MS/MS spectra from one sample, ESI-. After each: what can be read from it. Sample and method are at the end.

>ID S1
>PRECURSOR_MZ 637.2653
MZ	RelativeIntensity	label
85.030	198	C4H5O2-
111.045	225	C6H7O2-
169.087	98	C9H13O3-
179.071	121	C10H11O3-
181.087	349	C10H13O3-
195.066	736	C10H11O4-
205.051	138	C11H9O4-
209.082	272	C11H13O4-
223.061	1000	C11H11O5-
223.095	186
233.082	218	C13H13O4-
355.118	786	C20H19O6-
401.122	185
401.164	416
411.145	137	C23H23O7-
413.197	738	C24H29O6-
469.189	146	C26H29O8-
593.275	104	C34H41O9- (CO2 lost)
$$$$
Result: Ion formula probably C35H41O11-. Confidence 0.83. CE 27.5.

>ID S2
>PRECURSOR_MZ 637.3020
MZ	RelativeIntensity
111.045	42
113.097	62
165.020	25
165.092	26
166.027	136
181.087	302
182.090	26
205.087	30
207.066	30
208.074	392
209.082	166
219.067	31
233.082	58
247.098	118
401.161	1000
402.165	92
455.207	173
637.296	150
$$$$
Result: Candidate ion formulas, none certain: C36H45O10- 0.87. The first would be C36H46O10 as [M-H]-. If C36H45O10-: fragments: 455.207 C26H31O7-, 401.161 C22H25O7-, 247.098 C14H15O4-, 233.082 C13H13O4-, 209.082 C11H13O4-, 181.087 C10H13O3-, 113.097 C7H13O-, 111.045 C6H7O2-. CE 27.5.

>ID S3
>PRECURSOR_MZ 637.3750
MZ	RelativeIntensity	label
59.014	11
96.960	7
117.035	15
119.050	8
121.030	12
132.022	9
133.030	231	C8H5O2-
134.038	21
135.045	70	C8H7O2-
137.025	23
139.040	13
145.030	23
161.025	685	C9H5O3-
162.028	23
179.035	13
311.128	10
619.234	10
637.375	1000	C38H53O8- (precursor)
$$$$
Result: Ion C38H53O8-, likely [M-H]- of C38H54O8; structure open. Confidence 0.88. CE 27.5.

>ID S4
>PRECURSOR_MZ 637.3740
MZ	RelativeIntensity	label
133.030	404	C8H5O2-
134.038	181	C8H6O2-•
135.045	157	C8H7O2-
137.025	284	C7H5O3-
139.040	89	C7H7O3-
161.024	1000	C9H5O3-
162.029	46
178.028	122	C9H6O4-•
179.035	125	C9H7O4-
353.177	54	C22H25O4-
355.190	85
369.207	350	C23H29O4-
370.214	44
531.280	52
587.376	198
601.362	53
603.368	416
604.373	81
$$$$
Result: Ion C38H53O8-, likely [M-H]- of C38H54O8; structure open. Confidence 0.80. CE 27.5.

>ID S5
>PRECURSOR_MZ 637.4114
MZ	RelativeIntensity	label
133.030	178	C8H5O2-
134.038	62
135.045	70	C8H7O2-
137.025	83	C7H5O3-
139.040	24
161.025	569	C9H5O3-
162.028	26
178.027	26
179.035	32	C9H7O4-
463.286	99	C30H39O4-
477.300	93	C31H41O4-
478.308	16
521.327	162	C33H45O5-
522.330	18
603.406	27
605.385	719	C38H53O6- (CH4O lost)
606.388	119
637.411	1000	C39H57O7- (precursor)
$$$$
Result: Ion C39H57O7-, likely [M-H]- of C39H58O7; structure open. Confidence 0.81. CE 27.5.

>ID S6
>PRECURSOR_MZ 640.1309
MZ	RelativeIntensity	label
57.035	110	C3H5O-
61.988	813
69.060	125
109.030	153	C6H5O2-
123.045	113	C7H7O2-
125.025	1000	C6H5O3-
137.024	207	C7H5O3-
151.040	84	C8H7O3-
161.025	218	C9H5O3-
203.072	57	C12H11O3-
245.082	113	C14H13O4-
287.056	104	C15H11O6-
289.072	601	C15H13O6-
407.077	299	C22H15O8-
425.088	324	C22H17O9-
451.104	113	C24H19O9-
495.116	59
577.136	175
$$$$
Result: Ion formula probably C30H26NO15-. Confidence 0.77. CE 27.5.

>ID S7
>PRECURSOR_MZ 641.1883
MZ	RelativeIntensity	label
107.014	65
123.009	52
125.025	387	C6H5O3-
137.025	88	C7H5O3-
151.004	39
168.006	111	C7H4O5-•
169.014	491	C7H5O5-
179.035	44	C9H7O4-
211.025	456	C9H7O6-
271.046	1000	C11H11O8-
272.050	54
282.090	39
293.082	59	C18H13O4-
294.090	106	C18H14O4-•
309.112	48
313.057	80	C13H13O9-
331.067	254	C13H15O10-
641.187	387	C32H33O14- (precursor)
$$$$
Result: Ion C32H33O14-, likely [M-H]- of C32H34O14; structure open. Confidence 0.75. CE 27.5.
Ranked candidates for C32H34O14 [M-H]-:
14% CC12CC3(O)C4CC5(OC6OC(COC(=O)c7cc(O)c(O)c(O)c7)C(O)C(O)C6O)C(C)(O1)C23C45COC(=O)c1ccccc1
10% COc1cc(C2OCC3C(c4ccc(OC5OC(COC(=O)c6cc(O)c(O)c(O)c6)C(O)C(O)C5O)cc4)OCC23)ccc1O
76% other

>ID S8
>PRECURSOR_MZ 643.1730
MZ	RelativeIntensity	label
59.014	102	C2H3O2-
71.014	133	C3H3O2-
73.029	143	C3H5O2-
85.030	664	C4H5O2-
87.009	1000	C3H3O3-
97.030	280	C5H5O2-
103.040	81	C4H7O3-
113.025	439	C5H5O3-
115.004	99	C4H3O4-
157.015	78	C6H5O5-
175.025	606	C6H7O6-
217.035	227	C8H9O7-
303.072	343	C12H15O9-
321.082	119	C12H17O10-
479.106	95	C18H23O15-
539.126	203	C20H27O17-
625.164	95	C24H33O19- (H2O lost)
643.173	308	C24H35O20- (precursor)
$$$$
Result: [M-H]- of C24H36O20; a weak lead is CC1OC(O)C(OC2OC(C(=O)O)C(OC3OC(C)C(O)C(O)C3OC3OC(C(=O)O)=CC(O)C3O)C(O)C2O)C(O)C1O or something close to it. Confidence 0.52. CE 27.5.
Ranked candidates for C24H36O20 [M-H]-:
34% CC1OC(O)C(OC2OC(C(=O)O)C(OC3OC(C)C(O)C(O)C3OC3OC(C(=O)O)=CC(O)C3O)C(O)C2O)C(O)C1O
66% other

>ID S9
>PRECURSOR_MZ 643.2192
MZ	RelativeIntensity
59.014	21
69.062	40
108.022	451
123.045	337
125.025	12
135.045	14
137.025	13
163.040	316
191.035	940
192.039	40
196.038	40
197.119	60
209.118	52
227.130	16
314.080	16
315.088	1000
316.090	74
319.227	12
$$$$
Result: Candidate ion formulas, none certain: C36H35O11- 0.77. The first would be C36H36O11 as [M-H]-. If C36H35O11-: peaks explained: 315.088 C17H15O6-, 209.118 C12H17O3-, 197.119 C11H17O3-, 191.035 C10H7O4-, 163.040 C9H7O3-, 123.045 C7H7O2-. CE 27.5.

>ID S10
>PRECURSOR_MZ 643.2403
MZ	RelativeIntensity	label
59.014	14
61.988	28
69.063	25
93.035	474	C6H5O-
116.929	37
121.030	14
123.009	11
125.025	26
137.025	1000	C7H5O3-
138.028	34
150.032	12
165.055	18
169.014	25
281.067	42	C13H13O7-
299.992	14
361.166	12
481.190	11
563.214	45	C28H35O12- (C5H4O lost)
$$$$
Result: Ion formula probably C33H39O13-. Confidence 0.79. CE 27.5.

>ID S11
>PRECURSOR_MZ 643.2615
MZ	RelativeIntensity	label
59.014	1000	C2H3O2-
108.022	32
109.030	35
116.929	101
125.024	30
137.025	26
151.040	37
152.012	34
153.019	30
169.014	20
179.035	336	C9H7O4-
194.059	360	C10H10O4-•
195.062	24
196.074	18
209.082	887	C11H13O4-
210.086	44
211.097	60	C11H15O4-
421.187	156	C22H29O8-
$$$$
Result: Ion C30H43O15-, likely [M+CH3COO]- of C28H40O13; structure open. Confidence 0.76. CE 27.5.

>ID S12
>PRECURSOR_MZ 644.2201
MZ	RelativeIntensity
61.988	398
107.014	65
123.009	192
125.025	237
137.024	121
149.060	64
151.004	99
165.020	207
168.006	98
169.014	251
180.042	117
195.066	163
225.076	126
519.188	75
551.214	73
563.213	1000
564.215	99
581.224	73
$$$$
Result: Small ions: 125.025 C6H5O3-. CE 27.5.

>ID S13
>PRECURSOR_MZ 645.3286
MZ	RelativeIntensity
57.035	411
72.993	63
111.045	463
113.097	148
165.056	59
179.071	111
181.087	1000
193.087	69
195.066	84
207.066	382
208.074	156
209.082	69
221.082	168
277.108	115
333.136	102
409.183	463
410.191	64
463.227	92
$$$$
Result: Small ions: 113.097 C7H13O-, 111.045 C6H7O2-, 72.993 C2HO3-, 57.035 C3H5O-. CE 27.5.

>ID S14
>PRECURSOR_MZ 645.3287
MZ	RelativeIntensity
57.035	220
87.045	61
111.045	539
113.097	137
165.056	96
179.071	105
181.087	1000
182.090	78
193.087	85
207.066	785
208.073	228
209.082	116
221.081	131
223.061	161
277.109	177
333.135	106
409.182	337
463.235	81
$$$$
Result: Small ions: 113.097 C7H13O-, 111.045 C6H7O2-, 87.045 C4H7O2-, 57.035 C3H5O-. Candidate ion formulas, none certain: C36H45N4O7- 0.09. CE 27.5.

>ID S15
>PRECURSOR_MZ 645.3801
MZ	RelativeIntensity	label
61.988	14
105.035	25	C7H5O-
115.921	14
119.050	14
132.022	91
133.030	241	C8H5O2-
134.038	48	C8H6O2-•
135.045	26	C8H7O2-
145.031	11
149.061	22	C9H9O2-
160.017	385
161.025	54	C9H5O3-
175.040	452	C10H7O3-
176.044	22
177.020	63	C9H5O4-
193.051	34	C10H9O4-
630.360	57
645.380	1000	C40H53O7- (precursor)
$$$$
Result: Ion C40H53O7-, likely [M-H]- of C40H54O7; structure open. Confidence 0.83. CE 27.5.

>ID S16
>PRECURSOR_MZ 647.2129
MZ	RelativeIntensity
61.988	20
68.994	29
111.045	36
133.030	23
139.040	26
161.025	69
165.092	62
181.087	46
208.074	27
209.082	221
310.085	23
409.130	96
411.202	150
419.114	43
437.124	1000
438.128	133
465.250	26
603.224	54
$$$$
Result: Candidate ion formulas, none certain: C27H39N2O14S- 0.74. The first would be C27H40N2O14S as [M-H]-. If C27H39N2O14S-: fragments: 603.224 C26H39N2O12S-, 209.082 C11H13O4-, 181.087 C10H13O3-, 165.092 C10H13O2-, 161.025 C9H5O3-. CE 27.5.

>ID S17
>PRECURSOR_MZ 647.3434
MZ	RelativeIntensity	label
75.009	55	C2H3O3-
87.045	117	C4H7O2-
99.009	96	C4H3O3-
111.045	97	C6H7O2-
113.097	99	C7H13O-
125.061	33
141.056	48	C7H9O3-
153.092	57	C9H13O2-
169.051	590	C8H9O4-
181.087	737	C10H13O3-
182.090	34
195.066	37
223.097	34
224.069	63
241.145	100	C13H21O4-
383.208	33
411.203	1000	C21H31O8-
412.206	123
$$$$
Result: Ion C35H51O11-, likely [M-H]- of C35H52O11; structure open. Confidence 0.78. CE 27.5.

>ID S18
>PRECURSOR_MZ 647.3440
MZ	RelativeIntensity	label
75.009	106	C2H3O3-
87.045	97	C4H7O2-
111.045	309	C6H7O2-
125.061	64	C7H9O2-
141.056	66	C7H9O3-
153.092	56	C9H13O2-
169.051	394	C8H9O4-
181.087	256	C10H13O3-
195.066	120	C10H11O4-
224.069	77
241.145	115	C13H21O4-
353.196	72	C19H29O6-
383.209	59	C20H31O7-
393.192	73	C21H29O7-
411.203	1000	C21H31O8-
412.206	103
629.335	121	C35H49O10- (H2O lost)
647.338	193	C35H51O11- (precursor)
$$$$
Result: Ion C35H51O11-, likely [M-H]- of C35H52O11; structure open. Confidence 0.78. CE 27.5.

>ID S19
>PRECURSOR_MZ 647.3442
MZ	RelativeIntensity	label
87.045	161	C4H7O2-
99.009	105	C4H3O3-
111.045	560	C6H7O2-
132.022	172
133.030	520	C8H5O2-
141.056	116	C7H9O3-
153.092	94	C9H13O2-
160.017	1000
169.051	953	C8H9O4-
175.040	937	C10H7O3-
181.087	286	C10H13O3-
241.144	118
293.139	170	C16H21O5-
353.197	138	C19H29O6-
411.203	589	C21H31O8-
629.334	589	C35H49O10- (H2O lost)
630.335	109
632.370	103
$$$$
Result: Ion formula probably C35H51O11-. Confidence 0.81. CE 27.5.

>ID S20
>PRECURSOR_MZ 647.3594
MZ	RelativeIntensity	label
57.034	24
109.066	42	C7H9O-
111.045	46	C6H7O2-
113.097	78	C7H13O-
152.012	32
181.087	1000	C10H13O3-
182.090	54
194.058	18
195.067	26
207.066	53	C11H11O4-
208.075	20
219.067	13
233.081	19
341.175	16
393.207	37
411.217	893	C25H31O5-
412.221	99
647.360	237	C39H51O8- (precursor)
$$$$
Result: Ion formula probably C39H51O8-. Confidence 0.51. CE 27.5.

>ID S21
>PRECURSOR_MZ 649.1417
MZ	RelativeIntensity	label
71.014	29	C3H3O2-
95.014	29	C5H3O2-
107.014	122
111.009	42	C5H3O3-
123.009	146
124.017	48
125.025	637	C6H5O3-
139.004	90
140.012	59
151.004	69
153.020	76	C7H5O4-
166.999	42
168.007	133	C7H4O5-•
168.043	57
169.014	684	C7H5O5-
313.057	86	C13H13O9-
497.131	151	C22H25O13-
649.141	1000	C29H29O17- (precursor)
$$$$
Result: [M-H]- of C29H30O17; a weak lead is COc1cc(OC2OC(COC(=O)c3cc(O)c(O)c(O)c3)C(O)C(O)C2OC(=O)c2cc(O)c(O)c(O)c2)cc(OC)c1OC or something close to it. Confidence 0.52. CE 27.5.
Ranked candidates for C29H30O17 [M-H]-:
31% COc1cc(OC2OC(COC(=O)c3cc(O)c(O)c(O)c3)C(O)C(O)C2OC(=O)c2cc(O)c(O)c(O)c2)cc(OC)c1OC
69% other

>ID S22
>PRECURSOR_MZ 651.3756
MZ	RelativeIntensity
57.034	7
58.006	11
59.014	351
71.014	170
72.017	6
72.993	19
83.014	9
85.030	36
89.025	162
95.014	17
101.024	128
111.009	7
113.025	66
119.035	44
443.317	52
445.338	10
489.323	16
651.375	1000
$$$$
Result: Candidate ion formulas, none certain: C35H55O11- 0.86. If C35H55O11-: main product ions: 489.323 C29H45O6-, 443.317 C28H43O4-, 119.035 C4H7O4-, 113.025 C5H5O3-, 101.024 C4H5O3-, 95.014 C5H3O2-, 89.025 C3H5O3-, 85.030 C4H5O2-, 72.993 C2HO3-, 71.014 C3H3O2-, 59.014 C2H3O2-. CE 27.5.

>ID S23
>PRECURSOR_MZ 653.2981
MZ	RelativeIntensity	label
61.988	102
115.074	85
151.077	137	C9H11O2-
195.067	323	C10H11O4-
207.067	1000	C11H11O4-
209.082	291	C11H13O4-
221.082	944	C12H13O4-
241.749	84
251.958	85
296.888	89
311.168	157
417.155	662	C22H25O8-
617.381	185
653.299	174	C36H45O11- (precursor)
$$$$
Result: Ion formula probably C36H45O11-. Confidence 0.81. CE 27.5.

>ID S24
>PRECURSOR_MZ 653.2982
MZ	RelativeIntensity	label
111.045	73	C6H7O2-
137.024	121	C7H5O3-
151.040	100	C8H7O3-
151.077	117	C9H11O2-
165.092	64	C10H13O2-
189.056	59	C11H9O3-
195.066	388	C10H11O4-
203.072	60	C12H11O3-
207.066	1000	C11H11O4-
208.070	56
209.082	231	C11H13O4-
221.082	951	C12H13O4-
222.085	69
261.114	48	C15H17O4-
417.156	705	C22H25O8-
418.158	85
431.208	69	C24H31O7-
653.297	133	C36H45O11- (precursor)
$$$$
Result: Ion C36H45O11-, likely [M-H]- of C36H46O11; structure open. Confidence 0.81. CE 27.5.

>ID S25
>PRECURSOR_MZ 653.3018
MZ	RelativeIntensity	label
78.959	1000	O3P-
149.001	46	C4H6O4P-
205.160	25
285.126	41	C14H22O4P-
355.169	22
385.179	10
447.136	51	C19H29O8P2-
617.387	33
653.302	455	C33H51O9P2- (precursor)
$$$$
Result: Ion formula probably C33H51O9P2-. Confidence 0.64. CE 27.5.

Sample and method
Study organism: Callistemon rigidus
Acquired on: Q Exactive
Study: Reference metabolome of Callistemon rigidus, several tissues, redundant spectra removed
